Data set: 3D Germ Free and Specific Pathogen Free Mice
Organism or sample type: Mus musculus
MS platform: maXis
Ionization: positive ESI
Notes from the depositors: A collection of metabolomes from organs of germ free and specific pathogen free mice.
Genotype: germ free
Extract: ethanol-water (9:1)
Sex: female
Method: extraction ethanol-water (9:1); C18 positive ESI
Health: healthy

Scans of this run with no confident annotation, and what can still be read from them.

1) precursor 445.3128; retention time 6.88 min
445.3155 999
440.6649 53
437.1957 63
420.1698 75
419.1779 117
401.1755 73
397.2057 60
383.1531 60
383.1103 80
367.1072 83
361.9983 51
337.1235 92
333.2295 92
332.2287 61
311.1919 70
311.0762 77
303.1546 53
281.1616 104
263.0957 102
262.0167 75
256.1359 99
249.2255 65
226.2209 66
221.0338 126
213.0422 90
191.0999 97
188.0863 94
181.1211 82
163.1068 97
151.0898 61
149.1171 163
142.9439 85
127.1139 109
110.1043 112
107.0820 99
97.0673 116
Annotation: Fragments with one fitting formula: 163.1068 C6H15N2O3+, 149.1171 C7H17O3+. No confident formula. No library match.

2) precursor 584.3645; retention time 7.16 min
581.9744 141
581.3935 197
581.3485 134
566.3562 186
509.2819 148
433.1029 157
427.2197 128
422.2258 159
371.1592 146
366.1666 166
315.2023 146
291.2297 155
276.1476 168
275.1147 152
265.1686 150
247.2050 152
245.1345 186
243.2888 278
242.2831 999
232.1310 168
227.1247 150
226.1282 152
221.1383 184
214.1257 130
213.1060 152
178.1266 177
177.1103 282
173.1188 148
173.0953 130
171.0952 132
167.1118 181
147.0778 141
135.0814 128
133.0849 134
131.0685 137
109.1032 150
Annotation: Mass differences fit H2O to 566.3562. Fragments with one fitting formula: 135.0814 C9H11O+. No confident formula. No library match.

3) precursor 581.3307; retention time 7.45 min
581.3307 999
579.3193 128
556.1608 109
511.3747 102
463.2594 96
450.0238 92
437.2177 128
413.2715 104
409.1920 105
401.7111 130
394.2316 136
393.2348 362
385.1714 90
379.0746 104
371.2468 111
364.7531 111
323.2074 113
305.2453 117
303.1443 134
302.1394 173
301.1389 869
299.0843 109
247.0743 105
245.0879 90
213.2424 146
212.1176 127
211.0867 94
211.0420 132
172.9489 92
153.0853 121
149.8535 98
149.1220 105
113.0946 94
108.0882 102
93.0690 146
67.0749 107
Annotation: Fragments with one fitting formula: 93.0690 C7H9+. No confident formula. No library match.

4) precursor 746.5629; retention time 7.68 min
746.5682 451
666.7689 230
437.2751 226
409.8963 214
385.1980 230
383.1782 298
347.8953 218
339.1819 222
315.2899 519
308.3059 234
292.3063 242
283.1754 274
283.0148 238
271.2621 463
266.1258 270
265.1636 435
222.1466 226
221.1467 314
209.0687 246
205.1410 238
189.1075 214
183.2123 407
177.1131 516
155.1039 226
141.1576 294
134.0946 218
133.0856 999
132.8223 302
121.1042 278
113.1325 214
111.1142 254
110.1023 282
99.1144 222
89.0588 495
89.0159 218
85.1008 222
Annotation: Ion formula probably C37H80NO13+.

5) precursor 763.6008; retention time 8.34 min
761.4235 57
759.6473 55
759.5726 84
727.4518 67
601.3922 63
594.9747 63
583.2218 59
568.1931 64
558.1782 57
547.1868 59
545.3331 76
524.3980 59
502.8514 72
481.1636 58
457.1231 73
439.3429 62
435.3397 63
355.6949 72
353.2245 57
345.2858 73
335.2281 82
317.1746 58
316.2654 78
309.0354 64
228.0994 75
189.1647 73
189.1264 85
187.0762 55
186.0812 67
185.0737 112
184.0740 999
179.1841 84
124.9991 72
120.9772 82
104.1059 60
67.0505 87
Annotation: A weak lead: PC 34:0, C42H84NO8P, [M+H]+. What was isolated is the M+1 isotope of that ion. Confidence 0.61.

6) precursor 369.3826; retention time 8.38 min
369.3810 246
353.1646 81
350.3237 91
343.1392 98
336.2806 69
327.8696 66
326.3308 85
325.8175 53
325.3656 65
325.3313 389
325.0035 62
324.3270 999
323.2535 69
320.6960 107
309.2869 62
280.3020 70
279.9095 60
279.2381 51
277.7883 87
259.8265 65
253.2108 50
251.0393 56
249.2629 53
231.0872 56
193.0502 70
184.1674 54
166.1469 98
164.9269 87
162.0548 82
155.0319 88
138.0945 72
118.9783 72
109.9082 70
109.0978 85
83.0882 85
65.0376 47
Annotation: Ion formula probably C23H49N2O+. Confidence 0.69.
Peaks:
  65.0376 C5H5+
  324.3270 C21H42NO+
  369.3810 precursor
Chance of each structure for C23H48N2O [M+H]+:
  Stearamidopropyl dimethylamine, CCCCCCCCCCCCCCCCCC(=O)NCCCN(C)C 0.46
  N-[3-(dimethylamino)propyl]-16-methylheptadecanamide, CC(C)CCCCCCCCCCCCCCC(=O)NCCCN(C)C 0.05
  not listed 0.49

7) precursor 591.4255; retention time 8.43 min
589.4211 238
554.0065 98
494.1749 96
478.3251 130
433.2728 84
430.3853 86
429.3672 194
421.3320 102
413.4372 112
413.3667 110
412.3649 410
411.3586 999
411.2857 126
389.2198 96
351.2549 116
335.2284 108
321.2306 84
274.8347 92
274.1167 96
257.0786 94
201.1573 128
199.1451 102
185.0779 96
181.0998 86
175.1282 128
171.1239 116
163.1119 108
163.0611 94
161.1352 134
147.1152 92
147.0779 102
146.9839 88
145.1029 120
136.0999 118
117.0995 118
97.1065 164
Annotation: Composition C35H59O7+; not identified further. This scan alone may not settle the call. Much of the strong signal is not assigned to this ion.

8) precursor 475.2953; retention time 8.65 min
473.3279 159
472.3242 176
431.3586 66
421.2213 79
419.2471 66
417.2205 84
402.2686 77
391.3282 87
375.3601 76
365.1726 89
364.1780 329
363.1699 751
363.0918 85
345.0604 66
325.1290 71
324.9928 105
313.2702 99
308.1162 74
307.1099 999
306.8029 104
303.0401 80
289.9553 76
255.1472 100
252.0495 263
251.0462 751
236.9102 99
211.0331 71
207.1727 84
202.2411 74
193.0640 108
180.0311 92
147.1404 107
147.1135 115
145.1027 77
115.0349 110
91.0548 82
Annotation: Ion formula probably C28H44O4P+. Likely class: Organic phosphoric acids and derivatives. Confidence 0.58.
Peaks:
  91.0548 C7H7+
  193.0640 C14H9O+
  251.0462 C12H12O4P+
  307.1099 C16H20O4P+
  363.1699 C20H28O4P+
  364.1780 C20H29O4P+•
  417.2205 C24H34O4P+
Chance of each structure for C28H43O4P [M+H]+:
  CC(C)(C)CC(C)(C)c1ccc(OP(=O)(O)Oc2ccc(C(C)(C)CC(C)(C)C)cc2)cc1 0.37
  bis(4-tert-butylphenyl) 2-ethylhexyl phosphate, CCCCC(CC)COP(=O)(Oc1ccc(C(C)(C)C)cc1)Oc1ccc(C(C)(C)C)cc1 0.06
  not listed 0.57

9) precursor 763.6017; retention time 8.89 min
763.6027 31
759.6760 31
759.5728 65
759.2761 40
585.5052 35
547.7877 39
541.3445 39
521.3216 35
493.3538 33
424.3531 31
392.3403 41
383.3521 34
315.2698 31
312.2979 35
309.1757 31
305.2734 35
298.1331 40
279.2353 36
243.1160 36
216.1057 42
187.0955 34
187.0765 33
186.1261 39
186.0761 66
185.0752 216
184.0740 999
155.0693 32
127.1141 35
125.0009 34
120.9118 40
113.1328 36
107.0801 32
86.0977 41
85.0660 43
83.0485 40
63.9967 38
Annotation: Ion formula probably C42H85NO8P+. What was isolated is the M+1 isotope of that ion. Confidence 0.59.

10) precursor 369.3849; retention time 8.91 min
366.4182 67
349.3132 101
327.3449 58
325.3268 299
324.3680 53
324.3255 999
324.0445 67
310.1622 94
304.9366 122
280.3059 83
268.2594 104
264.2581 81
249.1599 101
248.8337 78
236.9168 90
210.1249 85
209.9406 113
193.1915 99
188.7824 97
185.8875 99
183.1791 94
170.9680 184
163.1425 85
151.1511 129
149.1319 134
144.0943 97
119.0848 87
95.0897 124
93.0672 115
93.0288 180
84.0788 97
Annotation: Ion formula probably C23H49N2O+.

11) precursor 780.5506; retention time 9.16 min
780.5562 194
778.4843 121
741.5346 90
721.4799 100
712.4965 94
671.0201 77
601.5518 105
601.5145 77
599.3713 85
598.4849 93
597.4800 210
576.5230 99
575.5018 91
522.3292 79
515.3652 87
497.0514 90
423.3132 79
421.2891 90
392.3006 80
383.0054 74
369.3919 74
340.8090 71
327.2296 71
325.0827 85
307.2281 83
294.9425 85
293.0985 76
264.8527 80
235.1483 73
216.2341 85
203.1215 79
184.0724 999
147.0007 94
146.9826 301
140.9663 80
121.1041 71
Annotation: Ion formula probably C44H79NO8P+. Likely class: Glycerophospholipids. Confidence 0.75.
Peaks:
  184.0724 C5H15NO4P+
  235.1483 C18H19+
  307.2281 C19H31O3+
  325.0827 C15H18O6P+
  327.2296 C15H36O5P+
  515.3652 C32H52O3P+
  575.5018 C37H67O4+
  599.3713 C32H56O8P+
  601.5518 C40H73O3+
  721.4799 C41H70O8P+
  780.5562 precursor

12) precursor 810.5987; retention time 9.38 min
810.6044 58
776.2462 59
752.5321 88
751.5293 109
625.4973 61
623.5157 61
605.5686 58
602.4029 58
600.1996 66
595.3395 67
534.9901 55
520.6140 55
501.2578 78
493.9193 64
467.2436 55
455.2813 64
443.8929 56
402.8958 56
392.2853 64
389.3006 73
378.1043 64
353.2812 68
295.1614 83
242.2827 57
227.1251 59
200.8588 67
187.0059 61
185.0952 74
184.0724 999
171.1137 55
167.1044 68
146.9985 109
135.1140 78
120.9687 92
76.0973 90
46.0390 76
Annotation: Ion C46H85NO8P+, likely [M+H]+ of C46H84NO8P; structure open. Likely class: Glycerophospholipids. Confidence 0.85.
Peaks:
  120.9687 C2H2O4P+
  184.0724 C5H15NO4P+
  185.0952 C13H13O+
  242.2827 C16H36N+
  353.2812 C18H42O4P+
  605.5686 C43H73O+
  623.5157 C38H72O4P+
  625.4973 C37H70O5P+
  751.5293 C43H76O8P+
  810.6044 precursor

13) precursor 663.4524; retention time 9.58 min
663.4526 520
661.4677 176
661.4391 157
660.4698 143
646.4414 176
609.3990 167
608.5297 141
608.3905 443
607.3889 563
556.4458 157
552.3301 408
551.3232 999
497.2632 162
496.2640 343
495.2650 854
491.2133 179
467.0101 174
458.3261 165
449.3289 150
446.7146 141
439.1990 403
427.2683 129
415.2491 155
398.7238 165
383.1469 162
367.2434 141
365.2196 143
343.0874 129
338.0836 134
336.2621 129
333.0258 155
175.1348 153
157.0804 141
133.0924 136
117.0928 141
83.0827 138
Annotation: Composition C42H64O4P+; not identified further. Much of the strong signal is not assigned to this ion.

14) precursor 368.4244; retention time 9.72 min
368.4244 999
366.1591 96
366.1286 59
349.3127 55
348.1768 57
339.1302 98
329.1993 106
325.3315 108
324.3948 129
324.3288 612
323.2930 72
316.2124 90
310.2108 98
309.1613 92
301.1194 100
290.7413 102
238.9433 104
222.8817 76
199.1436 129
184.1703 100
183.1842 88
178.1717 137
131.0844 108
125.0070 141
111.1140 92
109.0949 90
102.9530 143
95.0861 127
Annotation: Ion formula probably C25H54N+. Much of the strong signal is not assigned to this ion.

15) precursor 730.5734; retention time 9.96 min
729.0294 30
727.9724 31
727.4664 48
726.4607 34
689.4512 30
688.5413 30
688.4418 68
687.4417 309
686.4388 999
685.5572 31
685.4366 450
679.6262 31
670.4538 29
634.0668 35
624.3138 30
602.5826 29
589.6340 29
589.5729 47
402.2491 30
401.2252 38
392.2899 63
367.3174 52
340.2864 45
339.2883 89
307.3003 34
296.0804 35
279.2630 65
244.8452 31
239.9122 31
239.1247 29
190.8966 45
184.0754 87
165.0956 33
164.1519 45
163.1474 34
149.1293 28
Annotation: Ion C41H81NO7P+, likely [M+NH4]+ of C41H77O7P; structure open. Much of the strong signal is not assigned to this ion.

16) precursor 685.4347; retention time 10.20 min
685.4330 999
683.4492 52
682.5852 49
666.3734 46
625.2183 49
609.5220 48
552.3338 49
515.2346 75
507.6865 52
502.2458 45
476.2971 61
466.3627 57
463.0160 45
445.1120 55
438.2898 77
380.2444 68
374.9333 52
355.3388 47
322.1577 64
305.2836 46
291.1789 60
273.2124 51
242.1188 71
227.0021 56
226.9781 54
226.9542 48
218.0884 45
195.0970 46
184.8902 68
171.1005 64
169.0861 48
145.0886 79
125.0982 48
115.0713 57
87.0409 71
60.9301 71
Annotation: Ion formula probably C42H63NaO4P+. Another ion of the same compound would help confirm this.
